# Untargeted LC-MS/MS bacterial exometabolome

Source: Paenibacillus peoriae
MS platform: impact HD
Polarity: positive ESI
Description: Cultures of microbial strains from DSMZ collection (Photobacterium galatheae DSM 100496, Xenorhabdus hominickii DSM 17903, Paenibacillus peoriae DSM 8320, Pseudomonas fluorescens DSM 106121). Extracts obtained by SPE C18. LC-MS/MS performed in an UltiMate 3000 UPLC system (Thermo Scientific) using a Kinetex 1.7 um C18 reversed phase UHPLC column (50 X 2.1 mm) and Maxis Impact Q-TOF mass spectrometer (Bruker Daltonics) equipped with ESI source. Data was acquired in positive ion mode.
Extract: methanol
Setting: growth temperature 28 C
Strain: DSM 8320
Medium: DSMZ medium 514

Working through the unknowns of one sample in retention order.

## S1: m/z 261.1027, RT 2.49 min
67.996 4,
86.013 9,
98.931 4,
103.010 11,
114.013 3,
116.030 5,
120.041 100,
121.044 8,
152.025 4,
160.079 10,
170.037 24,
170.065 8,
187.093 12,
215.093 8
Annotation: Tentative formulas, best first: C9H17N4O3S+, score 0.51. The first would be C9H16N4O3S as [M+H]+. Under C9H17N4O3S+: fragment formulas: 170.037 C6H8N3OS+, 160.079 C7H14NOS+.

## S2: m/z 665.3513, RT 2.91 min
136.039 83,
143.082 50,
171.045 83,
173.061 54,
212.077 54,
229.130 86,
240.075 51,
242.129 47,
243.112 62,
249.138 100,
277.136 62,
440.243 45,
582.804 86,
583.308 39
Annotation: Unassigned.

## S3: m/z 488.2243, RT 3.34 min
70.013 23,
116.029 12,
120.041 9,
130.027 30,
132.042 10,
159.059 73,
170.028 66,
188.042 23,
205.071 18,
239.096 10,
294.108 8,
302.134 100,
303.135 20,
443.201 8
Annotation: Tentative formulas, best first: C25H34N3O5S+, score 0.19.

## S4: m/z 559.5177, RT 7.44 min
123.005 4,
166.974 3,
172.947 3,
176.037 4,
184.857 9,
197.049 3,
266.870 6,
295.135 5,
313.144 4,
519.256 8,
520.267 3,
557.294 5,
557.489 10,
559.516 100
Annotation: Reads as inorganic or metal-containing ion. This scan alone may not settle the call.
